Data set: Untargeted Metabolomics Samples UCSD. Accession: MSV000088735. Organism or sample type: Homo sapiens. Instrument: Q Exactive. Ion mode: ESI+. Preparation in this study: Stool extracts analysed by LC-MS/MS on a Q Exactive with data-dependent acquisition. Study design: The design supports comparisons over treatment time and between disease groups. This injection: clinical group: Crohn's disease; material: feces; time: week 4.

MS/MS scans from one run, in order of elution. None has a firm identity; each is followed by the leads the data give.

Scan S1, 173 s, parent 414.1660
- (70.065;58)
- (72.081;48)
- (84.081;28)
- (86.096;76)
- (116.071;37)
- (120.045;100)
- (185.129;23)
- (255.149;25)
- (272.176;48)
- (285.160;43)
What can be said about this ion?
Ranked ion formulas (unconfirmed): C21H24N3O6+, score 0.74. Top candidate: [M+H]+ of C21H23N3O6. If C21H24N3O6+: peaks explained: 285.160 C17H21N2O2+, 255.149 C16H19N2O+, 185.129 C9H17N2O2+, 120.045 C7H6NO+, 116.071 C5H10NO2+, 86.096 C5H12N+, 84.081 C5H10N+, 72.081 C4H10N+, 70.065 C4H8N+. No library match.

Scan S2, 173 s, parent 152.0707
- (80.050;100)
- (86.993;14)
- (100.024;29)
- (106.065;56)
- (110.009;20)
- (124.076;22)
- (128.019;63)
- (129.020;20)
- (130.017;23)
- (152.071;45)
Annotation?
Composition C8H10NO2+; not identified further.

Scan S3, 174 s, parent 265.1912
- (55.055;12) C4H7+
- (57.070;17) C4H9+
- (101.060;23) C5H9O2+ (C10H16N2 lost)
- (120.081;17) C8H10N+ (C7H15NO2 lost)
- (136.076;98) C8H10NO+ (C7H15NO lost)
- (165.055;57)
- (165.139;18) C10H17N2+ (C5H8O2 lost)
- (182.081;74)
- (206.118;11) C12H16NO2+ (C3H9N lost)
- (265.191;100) precursor
Identity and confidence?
Tentative composition C15H25N2O2+. A better scan would help confirm this.

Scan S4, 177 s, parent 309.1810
- (55.055;18) C4H7+
- (83.086;34) C6H11+
- (96.044;20) C5H6NO+
- (100.076;15) C5H10NO+
- (126.091;100) C7H12NO+ (C9H13NO3 lost)
- (127.095;9)
- (166.086;30) C9H12NO2+ (C7H13NO2 lost)
- (291.170;56) C16H23N2O3+ (H2O lost)
- (292.174;11)
- (309.181;44) precursor
Identity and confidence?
Tentative composition C16H25N2O4+. This spectrum alone may not be enough to confirm it.

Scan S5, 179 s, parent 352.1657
- (121.065;45) C8H9O+
- (123.044;98) C7H7O2+
- (134.097;79) C9H12N+
- (138.092;33) C8H12NO+
- (149.060;100) C9H9O2+
- (159.092;74) C10H11N2+ (C10H11NO3 lost)
- (196.097;33) C10H14NO3+ (C10H8N2 lost)
- (198.113;34) C10H16NO3+ (C10H6N2 lost)
- (210.113;35) C11H16NO3+ (C9H6N2 lost)
- (335.139;39) C20H19N2O3+ (NH3 lost)
Identity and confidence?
Tentatively Trp-Phe, NC(Cc1c[nH]c2ccccc12)C(=O)NC(Cc1ccccc1)C(=O)O or a related isomer (C20H21N3O3, [M+H]+). A better scan would help confirm this.
Structure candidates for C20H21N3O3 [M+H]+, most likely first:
Trp-Phe, NC(Cc1c[nH]c2ccccc12)C(=O)NC(Cc1ccccc1)C(=O)O 0.64
none of these 0.36

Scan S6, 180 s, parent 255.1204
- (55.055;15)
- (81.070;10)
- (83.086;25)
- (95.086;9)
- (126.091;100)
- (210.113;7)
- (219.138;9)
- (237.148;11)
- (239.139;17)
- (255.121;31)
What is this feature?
Small ions: 126.091 C7H12NO+, 95.086 C7H11+, 83.086 C6H11+, 81.070 C6H9+, 55.055 C4H7+. Formula: undetermined. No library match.

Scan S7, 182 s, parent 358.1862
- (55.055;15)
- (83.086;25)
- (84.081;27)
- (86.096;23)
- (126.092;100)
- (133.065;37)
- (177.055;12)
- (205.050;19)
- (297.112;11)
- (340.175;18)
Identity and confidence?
Precursor loses H2O to 340.175. Ranked ion formulas (unconfirmed): C17H28NO7+, score 0.89. If C17H28NO7+: fragment formulas: 340.175 C17H26NO6+, 177.055 C10H9O3+, 133.065 C9H9O+, 126.092 C7H12NO+, 86.096 C5H12N+, 84.081 C5H10N+, 83.086 C6H11+, 55.055 C4H7+. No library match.

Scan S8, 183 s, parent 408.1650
- (70.065;39) C4H8N+
- (86.096;87) C5H12N+
- (104.053;52)
- (120.081;100) C8H10N+
- (136.076;68) C8H10NO+
- (180.102;61) C10H14NO2+
- (200.140;41)
- (225.076;34) C11H13O5+ (C9H13NO3 lost)
- (251.121;95)
- (277.118;46)
Identity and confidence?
Tentative composition C20H26NO8+.

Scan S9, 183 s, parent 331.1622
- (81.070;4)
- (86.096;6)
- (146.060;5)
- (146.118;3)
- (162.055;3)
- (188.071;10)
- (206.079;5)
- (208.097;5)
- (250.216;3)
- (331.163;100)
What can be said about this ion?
Small ions: 146.118 C7H16NO2+, 86.096 C5H12N+, 81.070 C6H9+. Formula: undetermined. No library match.

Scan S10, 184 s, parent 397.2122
- (55.055;4) C4H7+
- (83.086;5) C6H11+
- (86.096;4)
- (126.091;13) C7H12NO+
- (180.102;3)
- (229.092;3)
- (254.187;4)
- (272.128;100) C16H18NO3+ (C7H11NO lost)
- (273.132;16)
- (397.213;3) precursor
Which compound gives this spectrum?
Tentative composition C23H29N2O4+.

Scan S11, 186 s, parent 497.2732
- (70.065;53) C4H8N+
- (86.096;36) C5H12N+
- (120.081;24) C8H10N+
- (136.076;62) C8H10NO+
- (166.086;15) C9H12NO2+
- (180.102;100) C10H14NO2+
- (263.139;20) C14H19N2O3+
- (287.136;30) C14H20N2NaO3+
- (384.189;23) C19H27N3NaO4+ (C6H11NO lost)
- (497.274;41) precursor
What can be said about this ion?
Likely formula C25H38N4O5 ([M+Na]+, ion C25H38N4NaO5+). Class: Polypeptides. A better scan would help confirm this.
Structure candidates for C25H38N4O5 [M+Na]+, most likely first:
CCC(C)C(NC(=O)C1CCCN1C(=O)C(Cc1ccccc1)NC(=O)C(N)C(C)C)C(=O)O (in silico) 0.06
CC(C)CC(NC(=O)C1CCCN1C(=O)C(Cc1ccccc1)NC(=O)C(N)C(C)C)C(=O)O (in silico) 0.05
none of these 0.89

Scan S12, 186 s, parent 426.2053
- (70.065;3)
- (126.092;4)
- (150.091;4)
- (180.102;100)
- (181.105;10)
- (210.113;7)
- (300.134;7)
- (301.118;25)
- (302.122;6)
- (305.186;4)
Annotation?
Ranked ion formulas (unconfirmed): C20H32N3O5S+, score 0.45. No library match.

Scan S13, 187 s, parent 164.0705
- (81.070;7) C6H9+ (C3HNO2 lost)
- (93.070;6) C7H9+ (C2HNO2 lost)
- (105.070;7) C8H9+ (CHNO2 lost)
- (119.086;8)
- (120.081;11) C8H10N+ (CO2 lost)
- (121.101;9)
- (136.076;100) C8H10NO+ (CO lost)
- (137.079;7)
- (147.117;22)
- (164.071;31) precursor
Annotation?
Tentative composition C9H10NO2+.

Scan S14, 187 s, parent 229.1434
- (81.070;25) C6H9+ (C6H12O4 lost)
- (105.070;16) C8H9+ (C4H12O4 lost)
- (119.086;15) C9H11+ (C3H10O4 lost)
- (123.117;21) C9H15+ (C3H6O4 lost)
- (147.117;100) C11H15+ (CH6O4 lost)
- (157.101;16) C12H13+ (H8O4 lost)
- (165.127;44) C11H17O+ (CH2O2 + H2O lost)
- (175.112;21) C12H15O+ (3 H2O lost)
- (211.133;17) C12H19O3+ (H2O lost)
- (229.143;97) precursor
What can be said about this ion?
Likely the lipid FA 12:2;O2 (C12H20O4, [M+H]+).

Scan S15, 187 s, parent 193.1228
- (91.054;44) C7H7+ (C5H10O2 lost)
- (107.960;38)
- (118.065;50)
- (133.101;49) C10H13+ (C2H4O2 lost)
- (135.044;45) C8H7O2+ (C4H10 lost)
- (135.117;36) C10H15+ (C2H2O2 lost)
- (147.117;100) C11H15+ (CH2O2 lost)
- (157.101;67) C12H13+ (2 H2O lost)
- (175.112;67) C12H15O+ (H2O lost)
- (193.123;88) precursor
Which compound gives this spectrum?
Likely formula C12H16O2 ([M+H]+, ion C12H17O2+).

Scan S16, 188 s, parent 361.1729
- (81.070;7) C6H9+
- (137.096;5) C9H13O+
- (148.073;6) C7H11NNaO+
- (173.117;4) C9H17O3+ (C8H9N2NaO2 lost)
- (204.063;51) C9H11NNaO3+ (C8H15NO2 lost)
- (205.067;4)
- (235.108;5) C12H15N2O3+ (C5H11NaO2 lost)
- (291.195;10)
- (309.206;9)
- (361.173;100) precursor
Identity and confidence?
Tentative composition C17H26N2NaO5+. Another ion of the same compound would help confirm this.

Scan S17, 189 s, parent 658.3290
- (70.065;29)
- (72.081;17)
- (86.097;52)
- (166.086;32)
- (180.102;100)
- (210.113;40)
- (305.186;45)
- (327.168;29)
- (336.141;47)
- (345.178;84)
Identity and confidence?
Small ions: 86.097 C5H12N+, 72.081 C4H10N+, 70.065 C4H8N+. Formula: undetermined. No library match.

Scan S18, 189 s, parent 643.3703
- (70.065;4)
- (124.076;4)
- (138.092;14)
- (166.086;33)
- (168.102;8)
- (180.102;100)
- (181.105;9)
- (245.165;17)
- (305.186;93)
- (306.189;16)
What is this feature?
Small ions: 138.092 C8H12NO+. Ranked ion formulas (unconfirmed): C34H51N4O8+, score 0.15. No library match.

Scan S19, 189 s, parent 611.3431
- (70.065;15) C4H8N+
- (86.097;15) C5H12N+
- (120.081;16) C8H10N+
- (166.086;37) C9H12NO2+
- (180.102;100) C10H14NO2+
- (181.105;27)
- (305.186;25) C17H25N2O3+
- (306.189;26)
- (345.181;57) C19H25N2O4+
- (470.265;18) C26H36N3O5+ (C7H11NO2 lost)
Which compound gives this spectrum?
Likely formula C33H46N4O7 ([M+H]+, ion C33H47N4O7+).

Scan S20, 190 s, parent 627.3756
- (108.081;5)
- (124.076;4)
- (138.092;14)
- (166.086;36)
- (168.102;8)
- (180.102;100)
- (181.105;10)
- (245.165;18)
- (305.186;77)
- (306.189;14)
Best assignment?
Small ions: 138.092 C8H12NO+. Ranked ion formulas (unconfirmed): C34H51N4O7+, score 0.13. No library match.

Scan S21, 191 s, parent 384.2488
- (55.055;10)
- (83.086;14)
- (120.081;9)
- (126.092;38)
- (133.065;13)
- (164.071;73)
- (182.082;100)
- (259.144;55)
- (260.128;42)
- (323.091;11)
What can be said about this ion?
Small ions: 126.092 C7H12NO+, 120.081 C8H10N+, 83.086 C6H11+, 55.055 C4H7+. Ranked ion formulas (unconfirmed): C19H34N3O5+, score 0.19. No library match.

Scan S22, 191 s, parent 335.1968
- (83.049;5) C5H7O+
- (83.086;6) C6H11+
- (126.091;14) C7H12NO+
- (130.065;6) C9H8N+
- (133.065;7) C9H9O+
- (150.091;21) C9H12NO+ (C9H15NO3 lost)
- (192.102;65) C11H14NO2+ (C7H13NO2 lost)
- (193.106;10)
- (210.113;100) C11H16NO3+ (C7H11NO lost)
- (211.116;12)
Annotation?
Tentative composition C18H27N2O4+.

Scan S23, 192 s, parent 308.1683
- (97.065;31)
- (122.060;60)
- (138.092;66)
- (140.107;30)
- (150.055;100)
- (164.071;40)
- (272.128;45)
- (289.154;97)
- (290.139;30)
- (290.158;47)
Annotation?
Small ions: 140.107 C8H14NO+, 138.092 C8H12NO+, 122.060 C7H8NO+, 97.065 C6H9O+. Formula: undetermined. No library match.

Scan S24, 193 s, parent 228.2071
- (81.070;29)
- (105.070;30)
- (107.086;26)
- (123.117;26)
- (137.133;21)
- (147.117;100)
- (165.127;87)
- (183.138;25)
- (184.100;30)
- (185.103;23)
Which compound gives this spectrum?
Tentative composition C12H26N3O+. A better scan would help confirm this.

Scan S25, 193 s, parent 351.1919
- (136.076;8) C8H10NO+
- (138.092;12) C8H12NO+
- (148.076;45) C9H10NO+
- (150.091;8) C9H12NO+
- (166.086;100) C9H12NO2+ (C9H15NO3 lost)
- (167.090;10)
- (194.082;10) C10H12NO3+ (C8H15NO2 lost)
- (231.149;16) C14H19N2O+ (C4H8O4 lost)
- (273.160;20) C16H21N2O2+ (C2H6O3 lost)
- (291.170;16) C16H23N2O3+ (C2H4O2 lost)
Identity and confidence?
Tentative composition C18H27N2O5+.

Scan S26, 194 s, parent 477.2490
- (71.049;15) C4H7O+
- (86.096;19) C5H12N+
- (99.044;28) C5H7O2+
- (130.050;12) C5H8NO3+
- (166.086;12) C9H12NO2+
- (168.102;20) C9H14NO2+
- (180.102;100) C10H14NO2+
- (202.084;30) C10H10N4O+•
- (206.081;26) C11H12NO3+
- (325.152;12)
What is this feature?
Tentative composition C27H33N4O4+.

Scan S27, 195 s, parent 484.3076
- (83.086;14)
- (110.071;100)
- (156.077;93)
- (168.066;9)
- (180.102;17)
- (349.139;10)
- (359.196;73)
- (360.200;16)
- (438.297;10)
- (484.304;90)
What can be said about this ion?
Small ions: 168.066 C8H10NO3+, 156.077 C6H10N3O2+, 110.071 C5H8N3+, 83.086 C6H11+. Formula: undetermined. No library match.

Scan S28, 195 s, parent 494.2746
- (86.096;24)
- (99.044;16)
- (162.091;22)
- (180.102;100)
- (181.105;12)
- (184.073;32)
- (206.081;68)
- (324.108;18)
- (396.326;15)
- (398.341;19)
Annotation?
Ranked ion formulas (unconfirmed): C26H40NO8+, score 0.79. If C26H40NO8+: assigned ions: 324.108 C15H18NO7+, 206.081 C11H12NO3+, 180.102 C10H14NO2+, 162.091 C10H12NO+, 99.044 C5H7O2+. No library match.

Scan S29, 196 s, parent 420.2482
- (86.096;60) C5H12N+
- (116.071;53) C5H10NO2+
- (180.102;20) C10H14NO2+
- (211.144;18) C11H19N2O2+
- (229.155;100) C11H21N2O3+ (C11H13NO2 lost)
- (234.149;17) C14H20NO2+ (C8H14N2O3 lost)
- (255.113;22)
- (294.136;18)
- (295.141;33) C15H21NO5+•
- (301.118;25)
What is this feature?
Tentative composition C22H34N3O5+. A better scan would help confirm this.

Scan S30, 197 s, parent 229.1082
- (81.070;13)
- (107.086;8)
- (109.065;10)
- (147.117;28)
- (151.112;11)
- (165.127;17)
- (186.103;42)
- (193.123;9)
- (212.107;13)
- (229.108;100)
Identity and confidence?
Tentative composition C12H13N4O+. A better scan would help confirm this.

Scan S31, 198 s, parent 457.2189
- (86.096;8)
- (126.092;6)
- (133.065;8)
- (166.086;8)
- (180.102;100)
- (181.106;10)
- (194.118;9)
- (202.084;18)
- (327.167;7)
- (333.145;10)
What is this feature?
Small ions: 126.092 C7H12NO+, 86.096 C5H12N+. Formula: undetermined. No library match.

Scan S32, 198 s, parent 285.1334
- (87.044;24) C4H7O2+ (C10H14O4 lost)
- (100.112;27)
- (165.055;27) C9H9O3+ (C5H12O3 lost)
- (167.070;19) C9H11O3+ (C5H10O3 lost)
- (207.102;50) C12H15O3+ (C2H6O3 lost)
- (211.060;14) C10H11O5+ (C4H10O lost)
- (239.154;16)
- (249.112;28) C14H17O4+ (2 H2O lost)
- (254.186;100)
- (268.202;24)
What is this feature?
Likely formula C14H20O6 ([M+H]+, ion C14H21O6+).
Structure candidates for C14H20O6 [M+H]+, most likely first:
Cc1c(CCCC(C)O)oc(CCC(=O)O)c1C(=O)O 0.29
CCC(O)CCc1oc(CCC(=O)O)c(C(=O)O)c1C (in silico) 0.03
none of these 0.68

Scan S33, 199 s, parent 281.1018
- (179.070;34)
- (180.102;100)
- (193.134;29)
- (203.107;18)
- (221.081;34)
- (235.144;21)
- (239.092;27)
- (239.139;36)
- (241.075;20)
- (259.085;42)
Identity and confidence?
Precursor loses C2H2O to 239.092, C2H4O2 to 221.081. Formula: undetermined. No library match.

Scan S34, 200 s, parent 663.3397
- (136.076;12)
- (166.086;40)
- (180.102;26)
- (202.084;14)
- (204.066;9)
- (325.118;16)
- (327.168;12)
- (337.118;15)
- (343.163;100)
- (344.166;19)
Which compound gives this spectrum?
Small ions: 136.076 C8H10NO+. Formula: undetermined. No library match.
